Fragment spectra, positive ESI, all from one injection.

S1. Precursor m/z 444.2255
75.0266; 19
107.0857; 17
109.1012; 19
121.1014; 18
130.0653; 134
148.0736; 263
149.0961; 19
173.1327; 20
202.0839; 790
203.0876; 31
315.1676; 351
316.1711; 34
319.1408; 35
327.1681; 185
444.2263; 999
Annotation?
Tentative composition C25H31N3NaO3+. Likely class: Indoles and derivatives. Elutes at 4.9 min.

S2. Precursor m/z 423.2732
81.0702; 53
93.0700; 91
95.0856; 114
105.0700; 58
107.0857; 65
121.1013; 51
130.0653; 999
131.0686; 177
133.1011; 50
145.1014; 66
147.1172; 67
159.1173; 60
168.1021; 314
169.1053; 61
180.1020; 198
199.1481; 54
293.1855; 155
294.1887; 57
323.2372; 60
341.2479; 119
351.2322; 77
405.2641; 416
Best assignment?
Ion formula C24H39O6+; adduct and structure open. This scan alone may not settle the call. Some main peaks are unassigned, so the spectrum may be mixed. Elutes at 4.9 min.

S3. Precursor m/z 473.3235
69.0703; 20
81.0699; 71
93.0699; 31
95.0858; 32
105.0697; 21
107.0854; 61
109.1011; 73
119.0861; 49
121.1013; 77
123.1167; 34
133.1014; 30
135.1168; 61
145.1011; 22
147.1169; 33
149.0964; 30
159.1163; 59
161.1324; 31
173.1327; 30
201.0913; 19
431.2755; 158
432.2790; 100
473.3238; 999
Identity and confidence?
Fragments with one fitting formula: 121.1013 C9H13+, 109.1011 C8H13+, 81.0699 C6H9+. Elutes at 4.9 min.

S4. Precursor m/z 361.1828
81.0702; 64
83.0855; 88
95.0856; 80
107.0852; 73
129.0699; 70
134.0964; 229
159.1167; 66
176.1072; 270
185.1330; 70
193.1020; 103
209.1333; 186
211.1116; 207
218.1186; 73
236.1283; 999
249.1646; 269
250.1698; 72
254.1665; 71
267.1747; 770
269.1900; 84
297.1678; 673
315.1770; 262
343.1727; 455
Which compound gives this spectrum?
Neutral losses: H2O to 343.1727, CH2O2 to 315.1770, CH2O2 + H2O to 297.1678. Fragments with one fitting formula: 134.0964 C9H12N+, 95.0856 C7H11+, 83.0855 C6H11+. Elutes at 4.9 min.

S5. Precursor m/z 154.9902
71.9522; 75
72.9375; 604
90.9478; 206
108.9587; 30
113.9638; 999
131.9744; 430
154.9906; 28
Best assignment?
Reads as inorganic or metal-containing ion. Elutes at 4.9 min.

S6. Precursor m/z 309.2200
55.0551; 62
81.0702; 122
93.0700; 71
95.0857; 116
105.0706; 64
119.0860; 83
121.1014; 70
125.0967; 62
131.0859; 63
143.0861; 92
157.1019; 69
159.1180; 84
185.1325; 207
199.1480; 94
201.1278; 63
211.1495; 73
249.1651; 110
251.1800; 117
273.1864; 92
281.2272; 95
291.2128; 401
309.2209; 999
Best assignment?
Tentative composition C22H29O+. Possibly formed in the source. Elutes at 4.7 min.

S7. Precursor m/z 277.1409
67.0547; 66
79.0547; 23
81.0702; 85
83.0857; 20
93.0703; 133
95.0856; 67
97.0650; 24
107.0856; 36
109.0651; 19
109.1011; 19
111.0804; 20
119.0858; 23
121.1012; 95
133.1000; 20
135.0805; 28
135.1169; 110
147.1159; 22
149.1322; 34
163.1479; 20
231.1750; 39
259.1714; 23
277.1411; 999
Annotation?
Ion C14H22NaO4+, likely [M+Na]+ of C14H22O4; structure open. Elutes at 4.8 min.

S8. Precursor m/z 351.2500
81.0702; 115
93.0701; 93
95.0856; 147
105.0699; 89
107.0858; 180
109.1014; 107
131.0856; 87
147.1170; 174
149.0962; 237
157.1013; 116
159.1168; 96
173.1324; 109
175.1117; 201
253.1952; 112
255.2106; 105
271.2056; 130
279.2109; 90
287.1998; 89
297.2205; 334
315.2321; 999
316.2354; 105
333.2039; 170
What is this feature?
Fragments with one fitting formula: 149.0962 C10H13O+, 147.1170 C11H15+, 107.0858 C8H11+. Elutes at 4.8 min.

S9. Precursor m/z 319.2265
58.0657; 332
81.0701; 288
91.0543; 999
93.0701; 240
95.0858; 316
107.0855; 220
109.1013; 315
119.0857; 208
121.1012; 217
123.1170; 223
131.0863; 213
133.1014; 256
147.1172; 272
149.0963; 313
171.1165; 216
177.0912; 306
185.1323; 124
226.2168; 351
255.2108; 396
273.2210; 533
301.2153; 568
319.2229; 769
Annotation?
Neutral losses: H2O to 301.2153, CH2O2 to 273.2210, CH2O2 + H2O to 255.2108. Fragments with one fitting formula: 95.0858 C7H11+, 91.0543 C7H7+, 58.0657 C3H8N+. Possible markers: 91.0543 (benzyl or tropylium). Elutes at 4.7 min.

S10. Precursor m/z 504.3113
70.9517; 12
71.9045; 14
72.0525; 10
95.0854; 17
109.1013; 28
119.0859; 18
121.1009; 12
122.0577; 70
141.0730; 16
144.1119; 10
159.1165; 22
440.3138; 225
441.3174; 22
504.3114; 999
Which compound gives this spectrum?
Tentative composition C27H47NNaO4S+. This ion alone may not settle the call. Elutes at 4.9 min.

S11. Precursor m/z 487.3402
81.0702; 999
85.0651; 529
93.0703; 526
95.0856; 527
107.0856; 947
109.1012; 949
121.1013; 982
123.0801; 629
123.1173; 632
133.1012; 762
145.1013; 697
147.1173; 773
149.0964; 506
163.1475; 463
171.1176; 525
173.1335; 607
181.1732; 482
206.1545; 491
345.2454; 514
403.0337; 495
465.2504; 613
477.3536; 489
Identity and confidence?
Tentative composition C30H47O5+. This scan alone may not settle the call. Elutes at 4.7 min.
Structure candidates for C30H46O5 [M+H]+, most likely first: CC1CC2OC3(OC(C)(C)C2O)C1C1(C)CCC24CC25CCC(=O)C(C)(C)C5CCC4C1(C)C3O 7%; Cimigenol-3-one, CC1CC2OC3(OC2C(C)(C)O)C1C1(C)CCC24CC25CCC(=O)C(C)(C)C5CCC4C1(C)C3O 3%; something else 90%

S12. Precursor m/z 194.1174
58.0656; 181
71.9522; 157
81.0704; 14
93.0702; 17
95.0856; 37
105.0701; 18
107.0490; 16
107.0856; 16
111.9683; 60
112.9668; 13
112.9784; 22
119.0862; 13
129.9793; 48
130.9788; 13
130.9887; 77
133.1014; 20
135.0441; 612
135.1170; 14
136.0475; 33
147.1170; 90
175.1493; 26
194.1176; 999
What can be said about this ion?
Ion C11H16NO2+, likely [M]+ of C11H16NO2; structure open. Elutes at 4.7 min.
Structure candidates for C11H16NO2 [M]+, most likely first: (4-carboxyphenyl)methyl-trimethylazanium, C[N+](C)(C)Cc1ccc(C(=O)O)cc1 48%; (3-carboxyphenyl)methyl-trimethylazanium, C[N+](C)(C)Cc1cccc(C(=O)O)c1 3%; something else 49%

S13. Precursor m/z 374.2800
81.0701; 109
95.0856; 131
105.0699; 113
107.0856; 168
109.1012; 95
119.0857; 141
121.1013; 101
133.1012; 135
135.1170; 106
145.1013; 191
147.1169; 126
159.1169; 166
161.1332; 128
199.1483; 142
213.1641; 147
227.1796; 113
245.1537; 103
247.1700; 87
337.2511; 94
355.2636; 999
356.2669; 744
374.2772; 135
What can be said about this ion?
Fragments with one fitting formula: 159.1169 C12H15+, 145.1013 C11H13+, 107.0856 C8H11+. Elutes at 4.9 min.

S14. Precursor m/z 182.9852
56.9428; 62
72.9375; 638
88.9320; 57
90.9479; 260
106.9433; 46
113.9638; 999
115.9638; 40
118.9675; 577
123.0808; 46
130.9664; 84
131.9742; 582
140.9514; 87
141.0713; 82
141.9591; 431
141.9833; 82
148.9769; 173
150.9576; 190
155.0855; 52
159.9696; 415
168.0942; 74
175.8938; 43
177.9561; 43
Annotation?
Reads as inorganic or metal-containing ion. Elutes at 4.7 min.

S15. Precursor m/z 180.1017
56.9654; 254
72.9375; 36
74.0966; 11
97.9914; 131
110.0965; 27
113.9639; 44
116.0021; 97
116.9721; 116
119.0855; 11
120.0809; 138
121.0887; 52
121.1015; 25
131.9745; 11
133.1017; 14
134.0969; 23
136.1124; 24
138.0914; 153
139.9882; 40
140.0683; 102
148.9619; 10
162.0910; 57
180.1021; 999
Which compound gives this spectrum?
Ion formula C10H14NO2+; adduct and structure open. Elutes at 5.0 min.

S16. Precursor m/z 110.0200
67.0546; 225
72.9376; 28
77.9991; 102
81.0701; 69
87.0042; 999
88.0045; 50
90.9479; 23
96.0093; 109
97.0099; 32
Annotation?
No confident match or formula. Elutes at 4.8 min.

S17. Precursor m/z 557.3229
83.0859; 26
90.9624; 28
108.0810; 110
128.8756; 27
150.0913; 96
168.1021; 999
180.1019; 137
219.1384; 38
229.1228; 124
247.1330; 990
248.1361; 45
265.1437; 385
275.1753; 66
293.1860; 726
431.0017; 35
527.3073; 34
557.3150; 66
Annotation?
Candidate ion formulas, none certain: C31H45N2O7+, score 0.17. Fragments with one fitting formula: 108.0810 C7H10N+. Elutes at 4.8 min.

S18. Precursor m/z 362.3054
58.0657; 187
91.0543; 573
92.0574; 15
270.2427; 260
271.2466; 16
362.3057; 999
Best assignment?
[M]+ of C23H40NO2; probably C[N+](C)(CCCCCCCCCCCCCC(=O)O)Cc1ccccc1 or a near isomer. Likely class: Benzene and substituted derivatives. Elutes at 5.0 min.
Structure candidates for C23H40NO2 [M]+, most likely first: C[N+](C)(CCCCCCCCCCCCCC(=O)O)Cc1ccccc1 77%; something else 23%

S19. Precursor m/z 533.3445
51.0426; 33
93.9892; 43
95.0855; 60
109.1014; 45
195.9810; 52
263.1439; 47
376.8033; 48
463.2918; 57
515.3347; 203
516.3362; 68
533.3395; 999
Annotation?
Neutral losses: H2O to 515.3347. Fragments with one fitting formula: 109.1014 C8H13+, 95.0855 C7H11+. Elutes at 5.0 min.

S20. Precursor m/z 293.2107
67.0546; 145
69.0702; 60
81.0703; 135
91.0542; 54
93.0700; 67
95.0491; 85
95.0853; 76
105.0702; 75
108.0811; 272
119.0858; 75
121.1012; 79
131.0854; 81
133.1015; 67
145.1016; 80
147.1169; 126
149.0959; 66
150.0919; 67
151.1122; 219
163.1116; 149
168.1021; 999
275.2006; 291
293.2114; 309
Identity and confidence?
Ion formula C18H29O3+; adduct and structure open. Elutes at 4.7 min.

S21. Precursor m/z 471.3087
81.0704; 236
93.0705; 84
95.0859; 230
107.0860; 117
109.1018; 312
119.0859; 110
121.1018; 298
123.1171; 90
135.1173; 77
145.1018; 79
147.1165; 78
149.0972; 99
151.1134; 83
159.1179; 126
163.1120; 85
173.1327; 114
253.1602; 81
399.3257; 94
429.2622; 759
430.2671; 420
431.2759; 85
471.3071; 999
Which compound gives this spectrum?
Ion C27H44NaO5+, likely [M+Na]+ of C27H44O5; structure open. This scan alone may not settle the call. Elutes at 5.0 min.
Structure candidates for C27H44O5 [M+Na]+, most likely first: 2-Deoxyecdysone, CC(C(O)CCC(C)(C)O)C1CCC2(O)C3=CC(=O)C4CC(O)CCC4(C)C3CCC12C 13%; something else 87%

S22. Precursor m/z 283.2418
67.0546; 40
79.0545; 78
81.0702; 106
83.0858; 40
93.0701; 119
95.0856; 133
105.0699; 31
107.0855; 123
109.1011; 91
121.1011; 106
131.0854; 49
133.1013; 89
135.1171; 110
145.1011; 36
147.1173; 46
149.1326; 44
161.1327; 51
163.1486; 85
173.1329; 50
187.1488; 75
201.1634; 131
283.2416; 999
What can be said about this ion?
Tentative composition C21H31+. Elutes at 4.8 min.
Structure candidates for C21H34O2 [M+H-2H2O]+, most likely first: C=CC1CCC2C3C(O)CC4CC(O)CCC4(C)C3CCC12C 12%; 3alpha-hydroxy-5alpha-pregnan-20-one, CC(=O)C1CCC2C3CCC4CC(O)CCC4(C)C3CCC12C 3%; something else 85%

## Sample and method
Organism: Rattus norvegicus
Instrument: Q Exactive
Preparation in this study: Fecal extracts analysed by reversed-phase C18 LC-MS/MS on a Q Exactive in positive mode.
Treatment: prebiotic diet
Setting: chronic disruption of rhythms
Material: feces
Dataset: ONR Primary - Rat - fecal
Keywords: ONR, Stool, metabolomics, sleep, GNPS
Accession: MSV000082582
